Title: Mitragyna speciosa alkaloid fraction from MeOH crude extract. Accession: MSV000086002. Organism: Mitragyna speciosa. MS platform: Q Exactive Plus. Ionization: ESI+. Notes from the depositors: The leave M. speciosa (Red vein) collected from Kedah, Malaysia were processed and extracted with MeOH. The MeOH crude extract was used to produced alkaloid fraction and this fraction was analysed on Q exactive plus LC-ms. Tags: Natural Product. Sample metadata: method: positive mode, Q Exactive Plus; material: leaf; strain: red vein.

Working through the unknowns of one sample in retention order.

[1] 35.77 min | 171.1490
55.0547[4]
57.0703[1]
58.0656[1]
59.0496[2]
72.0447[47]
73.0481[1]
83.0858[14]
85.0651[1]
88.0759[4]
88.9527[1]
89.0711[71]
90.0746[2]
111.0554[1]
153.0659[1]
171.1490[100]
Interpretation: Likely formula C9H18N2O ([M+H]+, ion C9H19N2O+).
Chance of each structure for C9H18N2O [M+H]+: 3-Cyclohexyl-1,1-dimethylurea, CN(C)C(=O)NC1CCCCC1 0.14; none of these 0.86
Peak assignments: 171.1490 = precursor; 89.0711 = C3H9N2O+; 88.0759 = C4H10NO+; 83.0858 = C6H11+; 72.0447 = C3H6NO+; 55.0547 = C4H7+

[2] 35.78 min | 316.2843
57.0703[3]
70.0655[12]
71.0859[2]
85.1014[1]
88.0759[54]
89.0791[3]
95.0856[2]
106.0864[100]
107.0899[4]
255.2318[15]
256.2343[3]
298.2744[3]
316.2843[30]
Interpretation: [M+H]+ of C18H37NO3; probably N,N-bis(2-hydroxyethyl)tetradecanamide, CCCCCCCCCCCCCC(=O)N(CCO)CCO or a near isomer.
Chance of each structure for C18H37NO3 [M+H]+: N,N-bis(2-hydroxyethyl)tetradecanamide, CCCCCCCCCCCCCC(=O)N(CCO)CCO 0.73; none of these 0.27
Peak assignments: 316.2843 = precursor; 255.2318 = C16H31O2+; 106.0864 = C4H12NO2+; 88.0759 = C4H10NO+; 70.0655 = C4H8N+

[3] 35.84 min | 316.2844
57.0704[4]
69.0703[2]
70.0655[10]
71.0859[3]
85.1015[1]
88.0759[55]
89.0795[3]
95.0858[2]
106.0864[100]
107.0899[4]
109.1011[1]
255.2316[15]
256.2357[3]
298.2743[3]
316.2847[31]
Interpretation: [M+H]+ of C18H37NO3; probably N,N-bis(2-hydroxyethyl)tetradecanamide, CCCCCCCCCCCCCC(=O)N(CCO)CCO or a near isomer.
Chance of each structure for C18H37NO3 [M+H]+: N,N-bis(2-hydroxyethyl)tetradecanamide, CCCCCCCCCCCCCC(=O)N(CCO)CCO 0.73; none of these 0.27
Peak assignments: 316.2847 = precursor; 255.2316 = C16H31O2+; 106.0864 = C4H12NO2+; 88.0759 = C4H10NO+; 70.0655 = C4H8N+

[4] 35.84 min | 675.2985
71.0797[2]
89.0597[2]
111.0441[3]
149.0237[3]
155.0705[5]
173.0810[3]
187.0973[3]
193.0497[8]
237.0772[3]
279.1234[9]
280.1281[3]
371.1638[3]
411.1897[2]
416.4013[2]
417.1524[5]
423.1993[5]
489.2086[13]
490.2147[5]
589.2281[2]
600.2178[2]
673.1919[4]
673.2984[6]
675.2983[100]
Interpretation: Fragments with one fitting formula: 155.0705 C8H11O3+, 89.0597 C4H9O2+. Formula candidates: C30H47N2O15+ (89% of fragment height).

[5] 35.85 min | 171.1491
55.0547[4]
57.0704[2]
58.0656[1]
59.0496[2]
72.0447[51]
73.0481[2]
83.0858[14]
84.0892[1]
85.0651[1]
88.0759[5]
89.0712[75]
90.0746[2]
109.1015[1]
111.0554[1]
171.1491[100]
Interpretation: Likely formula C9H18N2O ([M+H]+, ion C9H19N2O+).
Chance of each structure for C9H18N2O [M+H]+: 3-Cyclohexyl-1,1-dimethylurea, CN(C)C(=O)NC1CCCCC1 0.14; none of these 0.86
Peak assignments: 171.1491 = precursor; 89.0712 = C3H9N2O+; 88.0759 = C4H10NO+; 83.0858 = C6H11+; 72.0447 = C3H6NO+; 55.0547 = C4H7+

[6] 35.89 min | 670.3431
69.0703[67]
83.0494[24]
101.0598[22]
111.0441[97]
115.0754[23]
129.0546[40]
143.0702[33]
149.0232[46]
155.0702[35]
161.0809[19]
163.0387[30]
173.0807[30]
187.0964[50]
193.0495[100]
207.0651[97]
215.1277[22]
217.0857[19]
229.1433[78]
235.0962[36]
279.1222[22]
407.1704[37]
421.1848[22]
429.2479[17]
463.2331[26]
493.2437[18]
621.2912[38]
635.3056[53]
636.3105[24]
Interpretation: Losses from the precursor: H2O + NH3 to 635.3056. Fragments with one fitting formula: 83.0494 C5H7O+, 69.0703 C5H9+. Formula candidates: C33H52NO13+ (100% of fragment height).

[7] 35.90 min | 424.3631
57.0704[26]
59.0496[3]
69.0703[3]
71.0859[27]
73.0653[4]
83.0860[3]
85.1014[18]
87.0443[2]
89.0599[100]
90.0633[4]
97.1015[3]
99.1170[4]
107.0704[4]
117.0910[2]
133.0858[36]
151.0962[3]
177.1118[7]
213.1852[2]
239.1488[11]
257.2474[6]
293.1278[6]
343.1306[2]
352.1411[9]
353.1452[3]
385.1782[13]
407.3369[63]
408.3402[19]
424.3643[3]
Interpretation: [M+NH4]+ of C22H46O6; probably Laureth-5, CCCCCCCCCCCCOCCOCCOCCOCCOCCO or a near isomer.
Chance of each structure for C22H46O6 [M+NH4]+: Laureth-5, CCCCCCCCCCCCOCCOCCOCCOCCOCCO 0.36; none of these 0.64
Peak assignments: 424.3643 = precursor; 407.3369 = C22H47O6+; 239.1488 = C10H23O6+; 85.1014 = C6H13+; 71.0859 = C5H11+; 57.0704 = C4H9+

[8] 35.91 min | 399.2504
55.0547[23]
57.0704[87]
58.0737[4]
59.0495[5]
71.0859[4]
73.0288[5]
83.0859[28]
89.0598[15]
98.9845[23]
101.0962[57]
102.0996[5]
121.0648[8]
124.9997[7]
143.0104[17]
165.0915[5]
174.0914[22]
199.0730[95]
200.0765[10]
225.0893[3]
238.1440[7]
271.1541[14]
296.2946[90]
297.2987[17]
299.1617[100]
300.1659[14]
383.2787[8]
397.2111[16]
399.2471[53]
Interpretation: Fragments with one fitting formula: 89.0598 C4H9O2+, 83.0859 C6H11+, 73.0288 C3H5O2+, 57.0704 C4H9+, 55.0547 C4H7+.
